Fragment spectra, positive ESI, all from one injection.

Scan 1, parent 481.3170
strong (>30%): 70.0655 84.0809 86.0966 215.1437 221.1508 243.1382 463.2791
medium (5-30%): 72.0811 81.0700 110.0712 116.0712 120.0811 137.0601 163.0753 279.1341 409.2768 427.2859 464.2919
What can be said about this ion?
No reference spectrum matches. No formula scored well. Precursor loses NH3 to 464.2919. Fragments with one fitting formula: 120.0811 C8H10N+, 116.0712 C5H10NO2+, 110.0712 C5H8N3+, 86.0966 C5H12N+, 84.0809 C5H10N+, 81.0700 C6H9+, 72.0811 C4H10N+, 70.0655 C4H8N+. Possible markers: 86.0966 (leucine or isoleucine immonium), 84.0809 (lysine or pipecolate immonium), 70.0655 (proline immonium). Observed at 3.2 min.

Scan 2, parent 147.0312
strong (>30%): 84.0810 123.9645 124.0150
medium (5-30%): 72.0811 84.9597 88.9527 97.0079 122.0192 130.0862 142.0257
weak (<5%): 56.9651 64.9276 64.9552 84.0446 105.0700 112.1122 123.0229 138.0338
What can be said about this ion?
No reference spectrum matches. No formula scored well. Observed at 3.2 min.

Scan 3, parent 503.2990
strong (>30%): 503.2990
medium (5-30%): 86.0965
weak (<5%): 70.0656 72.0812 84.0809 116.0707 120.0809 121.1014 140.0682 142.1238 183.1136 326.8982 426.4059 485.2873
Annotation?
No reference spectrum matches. No formula scored well. Precursor loses H2O to 485.2873. Fragments with one fitting formula: 121.1014 C9H13+, 120.0809 C8H10N+, 116.0707 C5H10NO2+, 86.0965 C5H12N+, 84.0809 C5H10N+, 72.0812 C4H10N+, 70.0656 C4H8N+. Possible markers: 120.0809 (phenylalanine immonium), 86.0965 (leucine or isoleucine immonium), 84.0809 (lysine or pipecolate immonium). Observed at 3.2 min.

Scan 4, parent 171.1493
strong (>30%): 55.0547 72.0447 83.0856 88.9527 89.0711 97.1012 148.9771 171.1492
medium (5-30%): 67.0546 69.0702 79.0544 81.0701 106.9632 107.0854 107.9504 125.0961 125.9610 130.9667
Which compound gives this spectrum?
Ion C9H19N2O+, likely [M+H]+ of C9H18N2O; structure open. Observed at 3.2 min.
Structure candidates for C9H18N2O [M+H]+, most likely first: 3-Cyclohexyl-1,1-dimethylurea, CN(C)C(=O)NC1CCCCC1, p=0.21 | none of these, p=0.79
Peak formulas, by exact mass: 171.1492 C9H19N2O+ (precursor) | 125.0961 C8H13O+ loss of CH6N2 | 107.0854 C8H11+ loss of CH8N2O | 97.1012 C7H13+ loss of C2H6N2O | 89.0711 C3H9N2O+ loss of C6H10 | 83.0856 C6H11+ loss of C3H8N2O | 81.0701 C6H9+ loss of C3H10N2O | 79.0544 C6H7+ loss of C3H12N2O | 72.0447 C3H6NO+ loss of C6H13N | 69.0702 C5H9+ | 67.0546 C5H7+ | 55.0547 C4H7+

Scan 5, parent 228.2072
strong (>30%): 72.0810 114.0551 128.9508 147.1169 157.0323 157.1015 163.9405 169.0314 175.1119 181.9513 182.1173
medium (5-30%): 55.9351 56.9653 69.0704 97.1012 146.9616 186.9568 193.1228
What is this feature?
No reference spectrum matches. No formula scored well. Fragments with one fitting formula: 97.1012 C7H13+, 72.0810 C4H10N+, 69.0704 C5H9+. Observed at 3.2 min.

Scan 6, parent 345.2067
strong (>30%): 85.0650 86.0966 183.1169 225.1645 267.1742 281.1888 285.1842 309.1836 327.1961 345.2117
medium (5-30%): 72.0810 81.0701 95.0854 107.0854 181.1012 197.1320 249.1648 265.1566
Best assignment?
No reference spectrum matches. No formula scored well. Precursor loses H2O to 327.1961. Fragments with one fitting formula: 107.0854 C8H11+, 95.0854 C7H11+, 86.0966 C5H12N+, 85.0650 C5H9O+, 81.0701 C6H9+, 72.0810 C4H10N+. Possible markers: 86.0966 (leucine or isoleucine immonium). Observed at 3.2 min.

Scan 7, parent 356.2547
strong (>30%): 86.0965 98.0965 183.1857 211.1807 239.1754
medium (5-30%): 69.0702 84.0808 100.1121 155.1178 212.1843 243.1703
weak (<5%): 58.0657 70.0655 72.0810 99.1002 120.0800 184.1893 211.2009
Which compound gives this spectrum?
Best ion formula, uncertain: C18H34N3O4+. Observed at 3.2 min.
Peak formulas, by exact mass: 243.1703 C12H23N2O3+ | 239.1754 C13H23N2O2+ | 211.1807 C12H23N2O+ | 183.1857 C11H23N2+ | 155.1178 C8H15N2O+ | 100.1121 C6H14N+ | 98.0965 C6H12N+ | 86.0965 C5H12N+ | 84.0808 C5H10N+ | 69.0702 C5H9+

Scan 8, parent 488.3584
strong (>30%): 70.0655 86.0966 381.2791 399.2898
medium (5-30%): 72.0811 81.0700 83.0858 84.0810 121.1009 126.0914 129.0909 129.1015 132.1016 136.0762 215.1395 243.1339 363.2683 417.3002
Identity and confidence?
Best ion formula, uncertain: C26H50NO7+. This scan alone may not settle the call. Observed at 3.2 min.
Peak formulas, by exact mass: 417.3002 C26H41O4+ loss of H9NO3 | 399.2898 C26H39O3+ loss of H11NO4 | 129.0909 C7H13O2+ | 121.1009 C9H13+ | 83.0858 C6H11+ | 81.0700 C6H9+

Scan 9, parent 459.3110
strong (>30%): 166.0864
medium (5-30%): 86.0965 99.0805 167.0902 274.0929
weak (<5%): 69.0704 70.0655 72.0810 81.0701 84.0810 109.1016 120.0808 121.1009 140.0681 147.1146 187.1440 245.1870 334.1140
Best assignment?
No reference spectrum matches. No formula scored well. Fragments with one fitting formula: 99.0805 C6H11O+, 86.0965 C5H12N+. Possible markers: 86.0965 (leucine or isoleucine immonium). Observed at 3.3 min.

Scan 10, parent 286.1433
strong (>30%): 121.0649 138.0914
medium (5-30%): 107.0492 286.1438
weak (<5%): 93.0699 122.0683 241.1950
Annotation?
Likely 3-(4-hydroxyphenyl)-N-[2-(4-hydroxyphenyl)ethyl]propanamide, O=C(CCc1ccc(O)cc1)NCCc1ccc(O)cc1 (C17H19NO3, [M+H]+). Observed at 3.3 min.
Structure candidates for C17H19NO3 [M+H]+, most likely first: 3-(4-hydroxyphenyl)-N-[2-(4-hydroxyphenyl)ethyl]propanamide, O=C(CCc1ccc(O)cc1)NCCc1ccc(O)cc1, p=0.72 | none of these, p=0.28
Peak formulas, by exact mass: 286.1438 C17H20NO3+ (precursor) | 138.0914 C8H12NO+ (piece *NCCc1ccc(O)cc1) | 121.0649 C8H9O+ (piece *CCc1ccc(O)cc1) | 107.0492 C7H7O+ hydroxybenzyl

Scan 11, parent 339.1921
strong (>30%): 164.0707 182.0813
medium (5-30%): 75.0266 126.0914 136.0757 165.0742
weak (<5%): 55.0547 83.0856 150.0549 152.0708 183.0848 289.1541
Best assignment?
Best ion formula, uncertain: C20H28NaO3+. This ion alone may not settle the call. Much of the strong signal is not assigned to this ion. Observed at 3.3 min.

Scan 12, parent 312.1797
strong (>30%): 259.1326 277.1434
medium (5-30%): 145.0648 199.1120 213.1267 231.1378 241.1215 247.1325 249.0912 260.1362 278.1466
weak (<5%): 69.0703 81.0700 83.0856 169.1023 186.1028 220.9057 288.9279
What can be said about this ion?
Best ion formula, uncertain: C16H26NO5+. Observed at 3.3 min.
Peak formulas, by exact mass: 277.1434 C16H21O4+ loss of H2O + NH3 | 259.1326 C16H19O3+ loss of 2 H2O + NH3 | 247.1325 C15H19O3+ loss of CH7NO2 | 241.1215 C16H17O2+ loss of H9NO3 | 231.1378 C15H19O2+ loss of CH7NO3 | 213.1267 C15H17O+ loss of CH9NO4 | 199.1120 C14H15O+ | 145.0648 C10H9O+ | 81.0700 C6H9+

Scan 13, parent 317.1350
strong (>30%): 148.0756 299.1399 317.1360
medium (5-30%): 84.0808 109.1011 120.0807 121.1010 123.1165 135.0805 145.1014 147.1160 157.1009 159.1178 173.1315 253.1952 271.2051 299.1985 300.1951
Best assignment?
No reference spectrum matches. No formula scored well. Fragments with one fitting formula: 159.1178 C12H15+, 157.1009 C12H13+, 147.1160 C11H15+, 145.1014 C11H13+, 123.1165 C9H15+, 121.1010 C9H13+, 120.0807 C8H10N+, 109.1011 C8H13+, 84.0808 C5H10N+. Observed at 3.3 min.

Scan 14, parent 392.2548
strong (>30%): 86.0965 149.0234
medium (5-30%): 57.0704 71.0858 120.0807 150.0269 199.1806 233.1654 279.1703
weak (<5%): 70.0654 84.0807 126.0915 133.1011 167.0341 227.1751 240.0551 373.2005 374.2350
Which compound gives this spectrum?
[M+H]+ of C21H33N3O4; a weak lead is Leu-Leu-Phe, CC(C)CC(N)C(=O)NC(CC(C)C)C(=O)NC(Cc1ccccc1)C(=O)O or something close to it. Observed at 3.3 min.
Structure candidates for C21H33N3O4 [M+H]+, most likely first: Leu-Leu-Phe, CC(C)CC(N)C(=O)NC(CC(C)C)C(=O)NC(Cc1ccccc1)C(=O)O, p=0.23 | Leu-Ile-Phe, CCC(C)C(NC(=O)C(N)CC(C)C)C(=O)NC(Cc1ccccc1)C(=O)O, p=0.10 | Ile-Leu-Phe, CCC(C)C(N)C(=O)NC(CC(C)C)C(=O)NC(Cc1ccccc1)C(=O)O, p=0.06 | Ile-Ile-Phe, CCC(C)C(N)C(=O)NC(C(=O)NC(Cc1ccccc1)C(=O)O)C(C)CC, p=0.06 | none of these, p=0.55
Peak formulas, by exact mass: 279.1703 C15H23N2O3+ | 233.1654 C14H21N2O+ | 227.1751 C12H23N2O2+ | 199.1806 C11H23N2O+ | 167.0341 C8H7O4+ | 149.0234 C8H5O3+ | 120.0807 C8H10N+ | 86.0965 C5H12N+ | 71.0858 C5H11+ | 57.0704 C4H9+

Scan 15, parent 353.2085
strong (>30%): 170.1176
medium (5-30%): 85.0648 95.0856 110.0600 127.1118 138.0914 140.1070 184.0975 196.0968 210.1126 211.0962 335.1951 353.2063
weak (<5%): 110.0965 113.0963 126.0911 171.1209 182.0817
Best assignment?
Best ion formula, uncertain: C18H29N2O5+. This scan alone may not settle the call. Observed at 3.3 min.
Peak formulas, by exact mass: 353.2063 C18H29N2O5+ (precursor) | 335.1951 C18H27N2O4+ loss of H2O | 211.0962 C11H15O4+ | 210.1126 C11H16NO3+ | 196.0968 C10H14NO3+ | 184.0975 C9H14NO3+ | 182.0817 C9H12NO3+ | 170.1176 C9H16NO2+ | 140.1070 C8H14NO+ | 138.0914 C8H12NO+ | 127.1118 C8H15O+ | 126.0911 C7H12NO+ | 110.0965 C7H12N+ | 110.0600 C6H8NO+ | 95.0856 C7H11+ | 85.0648 C5H9O+

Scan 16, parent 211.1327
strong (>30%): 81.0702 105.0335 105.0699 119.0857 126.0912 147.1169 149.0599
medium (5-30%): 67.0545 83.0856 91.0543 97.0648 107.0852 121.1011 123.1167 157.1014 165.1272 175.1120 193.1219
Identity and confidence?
A weak lead: FA 12:2;O2, C12H20O4, [M+H-H2O]+. Observed at 3.4 min.
Peak formulas, by exact mass: 193.1219 C12H17O2+ loss of H2O | 175.1120 C12H15O+ loss of 2 H2O | 165.1272 C11H17O+ loss of CH2O2 | 157.1014 C12H13+ loss of 3 H2O | 149.0599 C9H9O2+ loss of C3H10O | 147.1169 C11H15+ loss of CH2O2 + H2O | 123.1167 C9H15+ loss of C3H4O3 | 121.1011 C9H13+ loss of C3H6O3 | 119.0857 C9H11+ loss of C3H8O3 | 107.0852 C8H11+ | 105.0699 C8H9+ | 105.0335 C7H5O+ | 97.0648 C6H9O+ | 91.0543 C7H7+ | 83.0856 C6H11+ | 81.0702 C6H9+ | 67.0545 C5H7+

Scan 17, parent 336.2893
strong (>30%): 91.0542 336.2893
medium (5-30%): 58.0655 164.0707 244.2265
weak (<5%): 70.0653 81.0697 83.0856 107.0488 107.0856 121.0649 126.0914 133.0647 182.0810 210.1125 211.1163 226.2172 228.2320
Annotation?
Ion C21H38NO2+, likely [M]+ of C21H38NO2; structure open. Observed at 3.4 min.
Structure candidates for C21H38NO2 [M]+, most likely first: C[N+](C)(CCCCCCCCCCC(O)CO)Cc1ccccc1 (in silico), p=0.18 | none of these, p=0.82
Peak formulas, by exact mass: 336.2893 C21H38NO2+ (precursor) | 244.2265 C14H30NO2+ loss of C7H8 | 228.2320 C14H30NO+ | 226.2172 C14H28NO+ | 133.0647 C9H9O+ | 126.0914 C7H12NO+ | 121.0649 C8H9O+ | 107.0856 C8H11+ | 107.0488 C7H7O+ | 91.0542 C7H7+ | 83.0856 C6H11+ | 81.0697 C6H9+ | 70.0653 C4H8N+ | 58.0655 C3H8N+

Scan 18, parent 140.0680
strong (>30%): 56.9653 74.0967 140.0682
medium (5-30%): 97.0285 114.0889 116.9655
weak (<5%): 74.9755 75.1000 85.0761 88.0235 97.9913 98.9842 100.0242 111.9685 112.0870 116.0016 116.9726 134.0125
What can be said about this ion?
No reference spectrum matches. No formula scored well. Observed at 3.4 min.

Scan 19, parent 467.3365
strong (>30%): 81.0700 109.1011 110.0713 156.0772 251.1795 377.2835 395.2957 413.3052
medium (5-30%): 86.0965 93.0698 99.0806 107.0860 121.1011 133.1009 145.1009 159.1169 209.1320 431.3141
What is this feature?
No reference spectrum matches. No formula scored well. Precursor loses 2 H2O to 431.3141, 3 H2O to 413.3052. Fragments with one fitting formula: 159.1169 C12H15+, 145.1009 C11H13+, 133.1009 C10H13+, 121.1011 C9H13+, 110.0713 C5H8N3+, 109.1011 C8H13+, 107.0860 C8H11+, 99.0806 C6H11O+, 93.0698 C7H9+, 86.0965 C5H12N+, 81.0700 C6H9+. Possible markers: 110.0713 (histidine immonium), 86.0965 (leucine or isoleucine immonium). Observed at 3.4 min.

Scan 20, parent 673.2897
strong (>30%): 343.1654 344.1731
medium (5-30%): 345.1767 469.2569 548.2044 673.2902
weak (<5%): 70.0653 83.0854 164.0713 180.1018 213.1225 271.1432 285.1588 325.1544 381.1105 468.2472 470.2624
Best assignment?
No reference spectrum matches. Ranked ion formulas (unconfirmed): C41H41N2O7+ (score 0.08, explains 100%). Observed at 3.4 min.

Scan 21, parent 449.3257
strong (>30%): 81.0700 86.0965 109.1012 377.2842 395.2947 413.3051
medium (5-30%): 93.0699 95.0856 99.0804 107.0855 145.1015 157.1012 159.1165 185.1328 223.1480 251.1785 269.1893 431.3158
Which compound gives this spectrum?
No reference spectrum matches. No formula scored well. Precursor loses H2O to 431.3158, 2 H2O to 413.3051, 3 H2O to 395.2947. Fragments with one fitting formula: 159.1165 C12H15+, 157.1012 C12H13+, 145.1015 C11H13+, 109.1012 C8H13+, 107.0855 C8H11+, 95.0856 C7H11+, 93.0699 C7H9+, 86.0965 C5H12N+, 81.0700 C6H9+. Possible markers: 86.0965 (leucine or isoleucine immonium). Observed at 3.4 min.

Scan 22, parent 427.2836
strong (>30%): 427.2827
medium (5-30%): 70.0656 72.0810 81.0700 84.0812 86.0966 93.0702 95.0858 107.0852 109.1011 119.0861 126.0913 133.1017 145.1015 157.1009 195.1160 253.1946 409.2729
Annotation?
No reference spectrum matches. No formula scored well. Precursor loses H2O to 409.2729. Fragments with one fitting formula: 157.1009 C12H13+, 145.1015 C11H13+, 133.1017 C10H13+, 119.0861 C9H11+, 109.1011 C8H13+, 107.0852 C8H11+, 95.0858 C7H11+, 93.0702 C7H9+, 86.0966 C5H12N+, 84.0812 C5H10N+, 81.0700 C6H9+, 72.0810 C4H10N+, 70.0656 C4H8N+. Possible markers: 86.0966 (leucine or isoleucine immonium), 84.0812 (lysine or pipecolate immonium), 70.0656 (proline immonium). Observed at 3.5 min.

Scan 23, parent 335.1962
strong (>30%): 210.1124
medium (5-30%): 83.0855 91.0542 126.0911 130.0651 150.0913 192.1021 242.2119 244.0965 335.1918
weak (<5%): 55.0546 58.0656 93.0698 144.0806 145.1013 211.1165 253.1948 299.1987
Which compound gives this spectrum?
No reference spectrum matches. Ranked ion formulas (unconfirmed): C18H27N2O4+ (score 0.35, explains 77%). Fragments with one fitting formula: 130.0651 C9H8N+, 91.0542 C7H7+, 83.0855 C6H11+. Possible markers: 130.0651 (indole methylene), 91.0542 (benzyl or tropylium). Observed at 3.5 min.

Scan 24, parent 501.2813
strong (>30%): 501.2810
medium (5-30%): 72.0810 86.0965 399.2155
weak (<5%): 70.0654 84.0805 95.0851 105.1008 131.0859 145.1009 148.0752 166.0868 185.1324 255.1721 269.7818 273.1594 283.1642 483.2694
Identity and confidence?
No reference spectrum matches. No formula scored well. Precursor loses H2O to 483.2694. Fragments with one fitting formula: 145.1009 C11H13+, 131.0859 C10H11+, 95.0851 C7H11+, 86.0965 C5H12N+, 84.0805 C5H10N+, 72.0810 C4H10N+, 70.0654 C4H8N+. Possible markers: 86.0965 (leucine or isoleucine immonium), 70.0654 (proline immonium). Observed at 3.5 min.

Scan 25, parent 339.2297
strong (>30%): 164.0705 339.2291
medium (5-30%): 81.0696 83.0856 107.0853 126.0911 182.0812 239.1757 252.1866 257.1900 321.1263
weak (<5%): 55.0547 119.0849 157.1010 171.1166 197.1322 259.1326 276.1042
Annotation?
Best ion formula, uncertain: C21H32NaO2+. This ion alone may not settle the call. Observed at 3.5 min.

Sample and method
Species: Rattus norvegicus
Acquired on: maXis
This injection: method: C18 reverse-phase LC-MS/MS, positive polarity; material: feces
Study: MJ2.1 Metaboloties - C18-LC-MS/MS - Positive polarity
Tags: MJ2.1 metabolites
Accession: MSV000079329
